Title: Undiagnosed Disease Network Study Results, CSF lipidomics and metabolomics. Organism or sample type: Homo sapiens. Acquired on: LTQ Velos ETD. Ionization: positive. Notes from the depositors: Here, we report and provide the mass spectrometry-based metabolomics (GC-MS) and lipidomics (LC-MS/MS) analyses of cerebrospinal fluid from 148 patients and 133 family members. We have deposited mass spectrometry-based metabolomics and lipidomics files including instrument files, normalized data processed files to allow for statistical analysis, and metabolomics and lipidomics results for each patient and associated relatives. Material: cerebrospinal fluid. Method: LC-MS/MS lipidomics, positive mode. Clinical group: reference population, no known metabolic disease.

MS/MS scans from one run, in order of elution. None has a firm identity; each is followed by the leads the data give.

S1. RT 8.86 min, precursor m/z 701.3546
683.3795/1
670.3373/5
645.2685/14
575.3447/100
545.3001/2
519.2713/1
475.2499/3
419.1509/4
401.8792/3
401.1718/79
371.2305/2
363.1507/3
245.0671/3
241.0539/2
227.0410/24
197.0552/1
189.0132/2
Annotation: Best ion formula, uncertain: C35H59O10P2+. This scan alone may not settle the call.

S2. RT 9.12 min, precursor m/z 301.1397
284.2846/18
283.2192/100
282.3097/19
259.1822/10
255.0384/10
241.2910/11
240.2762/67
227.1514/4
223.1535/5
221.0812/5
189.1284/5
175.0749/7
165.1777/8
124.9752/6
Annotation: Composition C16H22NaO4+; not identified further. This ion alone may not settle the call.

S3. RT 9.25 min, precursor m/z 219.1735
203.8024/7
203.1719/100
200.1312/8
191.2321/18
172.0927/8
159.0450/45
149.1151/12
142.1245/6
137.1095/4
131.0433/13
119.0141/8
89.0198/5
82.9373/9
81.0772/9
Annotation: Best ion formula, uncertain: C15H23O+. This scan alone may not settle the call. Some main peaks are unassigned, so the spectrum may be mixed.

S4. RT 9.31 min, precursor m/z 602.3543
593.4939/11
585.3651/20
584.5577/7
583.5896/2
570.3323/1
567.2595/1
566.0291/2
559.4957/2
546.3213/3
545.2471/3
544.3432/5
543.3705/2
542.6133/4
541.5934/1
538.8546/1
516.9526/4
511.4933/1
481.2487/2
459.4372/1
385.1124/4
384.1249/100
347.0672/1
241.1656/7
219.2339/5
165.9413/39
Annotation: Composition C34H49N3NaO5+; not identified further. This scan alone may not settle the call.

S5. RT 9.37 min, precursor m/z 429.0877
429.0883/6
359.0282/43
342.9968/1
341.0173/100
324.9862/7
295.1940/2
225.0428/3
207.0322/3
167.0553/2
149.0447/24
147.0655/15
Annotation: Reads as siloxane background ion.

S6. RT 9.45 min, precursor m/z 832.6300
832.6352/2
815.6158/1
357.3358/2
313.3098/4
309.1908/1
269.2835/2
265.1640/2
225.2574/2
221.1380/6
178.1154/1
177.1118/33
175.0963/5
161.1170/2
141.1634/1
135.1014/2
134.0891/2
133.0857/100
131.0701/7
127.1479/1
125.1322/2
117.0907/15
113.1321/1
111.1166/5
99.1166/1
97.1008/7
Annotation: [M+NH4]+ of C42H86O14; a weak lead is CCCCCCCCCCCCCCCCOCCOCCOCCOCCOCCOCCOCCOCCOCCOCCOCCOCCOCCO or something close to it. Class: Organooxygen compounds.
Peak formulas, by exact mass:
- 832.6352: precursor
- 313.3098: C20H41O2+
- 221.1380: C10H21O5+
- 177.1118: C8H17O4+
- 175.0963: C8H15O4+
- 133.0857: C6H13O3+
- 131.0701: C6H11O3+
- 117.0907: C6H13O2+
- 111.1166: C8H15+
- 97.1008: C7H13+
Candidates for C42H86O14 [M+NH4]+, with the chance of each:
- 0.56 CCCCCCCCCCCCCCCCOCCOCCOCCOCCOCCOCCOCCOCCOCCOCCOCCOCCOCCO
- 0.44 none of these

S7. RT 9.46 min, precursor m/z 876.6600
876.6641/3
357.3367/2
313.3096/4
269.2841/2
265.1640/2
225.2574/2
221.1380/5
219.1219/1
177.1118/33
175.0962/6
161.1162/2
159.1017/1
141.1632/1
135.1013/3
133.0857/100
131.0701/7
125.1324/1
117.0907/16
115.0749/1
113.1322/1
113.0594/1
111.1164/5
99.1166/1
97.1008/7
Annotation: Likely formula C44H90O15 ([M+NH4]+, ion C44H94NO15+).
Peak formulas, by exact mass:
- 876.6641: precursor
- 313.3096: C20H41O2+
- 221.1380: C10H21O5+
- 177.1118: C8H17O4+
- 175.0962: C8H15O4+
- 133.0857: C6H13O3+
- 131.0701: C6H11O3+
- 117.0907: C6H13O2+
- 111.1164: C8H15+
- 97.1008: C7H13+
Candidates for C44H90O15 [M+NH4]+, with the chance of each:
- 0.48 CCCCCCCCCCCCCCCCOCCOCCOCCOCCOCCOCCOCCOCCOCCOCCOCCOCCOCCOCCO
- 0.52 none of these

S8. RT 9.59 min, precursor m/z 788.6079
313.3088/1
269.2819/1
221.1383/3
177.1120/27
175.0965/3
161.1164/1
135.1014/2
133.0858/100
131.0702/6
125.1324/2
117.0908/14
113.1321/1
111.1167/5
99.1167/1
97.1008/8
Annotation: [M+NH4]+ of C40H82O13; a weak lead is CCCCCCCCCCCCCCCCOCCOCCOCCOCCOCCOCCOCCOCCOCCOCCOCCOCCO or something close to it.
Peak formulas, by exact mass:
- 177.1120: C8H17O4+
- 133.0858: C6H13O3+
- 131.0702: C6H11O3+
- 117.0908: C6H13O2+
- 111.1167: C8H15+
- 97.1008: C7H13+
Candidates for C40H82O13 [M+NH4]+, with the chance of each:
- 0.58 CCCCCCCCCCCCCCCCOCCOCCOCCOCCOCCOCCOCCOCCOCCOCCOCCOCCO
- 0.04 CCCCCCCCC(CCCCCC)COCCOCCOCCOCCOCCOCCOCCOCCOCCOCCOCCOCCO
- 0.38 none of these

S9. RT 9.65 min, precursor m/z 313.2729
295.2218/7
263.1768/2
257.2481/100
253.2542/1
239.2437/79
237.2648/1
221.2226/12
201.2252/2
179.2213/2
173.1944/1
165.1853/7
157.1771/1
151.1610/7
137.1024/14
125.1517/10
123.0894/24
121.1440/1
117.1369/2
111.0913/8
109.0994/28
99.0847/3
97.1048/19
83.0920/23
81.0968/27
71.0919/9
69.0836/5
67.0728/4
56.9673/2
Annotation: Likely formula C19H36O3 ([M+H]+, ion C19H37O3+).

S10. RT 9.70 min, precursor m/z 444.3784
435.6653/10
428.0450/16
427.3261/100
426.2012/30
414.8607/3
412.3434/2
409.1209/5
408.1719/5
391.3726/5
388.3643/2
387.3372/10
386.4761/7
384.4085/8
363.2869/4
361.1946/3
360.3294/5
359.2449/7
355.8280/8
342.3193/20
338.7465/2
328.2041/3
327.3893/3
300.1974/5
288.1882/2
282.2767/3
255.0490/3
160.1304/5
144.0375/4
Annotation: Best ion formula, uncertain: C24H50N3O4+. This scan alone may not settle the call. Some main peaks are unassigned, so the spectrum may be mixed.

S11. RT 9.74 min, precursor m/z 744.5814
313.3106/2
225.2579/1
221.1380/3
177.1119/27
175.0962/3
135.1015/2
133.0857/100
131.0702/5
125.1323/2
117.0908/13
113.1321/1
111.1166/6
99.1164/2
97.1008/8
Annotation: [M+NH4]+ of C38H78O12; a weak lead is CCCCCCCCCCCCCCCCOCCOCCOCCOCCOCCOCCOCCOCCOCCOCCOCCO or something close to it. Class: Organooxygen compounds.
Peak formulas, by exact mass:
- 177.1119: C8H17O4+
- 133.0857: C6H13O3+
- 131.0702: C6H11O3+
- 117.0908: C6H13O2+
- 111.1166: C8H15+
- 97.1008: C7H13+
Candidates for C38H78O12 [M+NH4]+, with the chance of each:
- 0.62 CCCCCCCCCCCCCCCCOCCOCCOCCOCCOCCOCCOCCOCCOCCOCCOCCO
- 0.38 none of these

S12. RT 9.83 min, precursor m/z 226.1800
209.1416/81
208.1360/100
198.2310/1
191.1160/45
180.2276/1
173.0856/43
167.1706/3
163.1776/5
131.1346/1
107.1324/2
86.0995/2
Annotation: Composition C13H24NO2+; not identified further. This scan alone may not settle the call. Some main peaks are unassigned, so the spectrum may be mixed.

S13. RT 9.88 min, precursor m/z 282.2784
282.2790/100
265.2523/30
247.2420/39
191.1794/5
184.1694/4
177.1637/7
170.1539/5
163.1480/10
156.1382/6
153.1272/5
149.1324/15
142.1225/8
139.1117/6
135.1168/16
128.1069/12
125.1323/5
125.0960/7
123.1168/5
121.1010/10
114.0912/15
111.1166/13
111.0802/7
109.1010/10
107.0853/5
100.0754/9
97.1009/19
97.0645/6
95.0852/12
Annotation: Tentatively the lipid FA 18:1 amide (C18H35NO, [M+H]+).
Peak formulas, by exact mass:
- 282.2790: precursor
- 265.2523: C18H33O+ (loss of NH3)
- 247.2420: C18H31+ (loss of H2O + NH3)
- 184.1694: C11H22NO+ (loss of C7H14)
- 170.1539: C10H20NO+
- 156.1382: C9H18NO+
- 153.1272: C10H17O+
- 149.1324: C11H17+
- 142.1225: C8H16NO+
- 139.1117: C9H15O+
- 135.1168: C10H15+
- 128.1069: C7H14NO+
- 125.1323: C9H17+
- 125.0960: C8H13O+
- 123.1168: C9H15+
- 121.1010: C9H13+
- 114.0912: C6H12NO+
- 111.1166: C8H15+
- 111.0802: C7H11O+
- 109.1010: C8H13+
- 107.0853: C8H11+
- 100.0754: C5H10NO+
- 97.1009: C7H13+
- 97.0645: C6H9O+
- 95.0852: C7H11+

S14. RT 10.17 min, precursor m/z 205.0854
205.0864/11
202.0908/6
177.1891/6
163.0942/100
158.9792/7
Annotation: Best ion formula, uncertain: C12H13O3+.

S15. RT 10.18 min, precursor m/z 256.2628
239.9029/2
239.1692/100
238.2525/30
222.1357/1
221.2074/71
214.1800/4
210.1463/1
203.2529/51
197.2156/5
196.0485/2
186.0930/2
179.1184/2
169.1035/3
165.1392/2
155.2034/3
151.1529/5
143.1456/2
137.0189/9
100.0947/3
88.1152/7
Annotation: Best ion formula, uncertain: C16H34NO+. Some main peaks are unassigned, so the spectrum may be mixed.

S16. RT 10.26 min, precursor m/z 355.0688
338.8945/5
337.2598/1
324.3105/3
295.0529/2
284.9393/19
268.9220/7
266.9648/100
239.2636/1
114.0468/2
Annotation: Reads as inorganic or metal-containing ion.

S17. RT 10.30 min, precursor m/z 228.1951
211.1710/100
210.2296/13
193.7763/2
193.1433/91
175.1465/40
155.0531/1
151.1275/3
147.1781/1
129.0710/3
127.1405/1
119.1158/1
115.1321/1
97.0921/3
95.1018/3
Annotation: Best ion formula, uncertain: C13H26NO2+.

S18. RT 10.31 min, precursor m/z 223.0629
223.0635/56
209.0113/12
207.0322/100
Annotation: Best ion formula, uncertain: C11H12ClN2O+. This scan alone may not settle the call.
Peak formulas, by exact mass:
- 223.0635: precursor
- 207.0322: C10H8ClN2O+ (loss of CH4)

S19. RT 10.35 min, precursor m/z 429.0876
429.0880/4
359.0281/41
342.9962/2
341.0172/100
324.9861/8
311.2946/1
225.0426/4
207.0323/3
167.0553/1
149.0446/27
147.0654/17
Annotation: Reads as siloxane background ion.
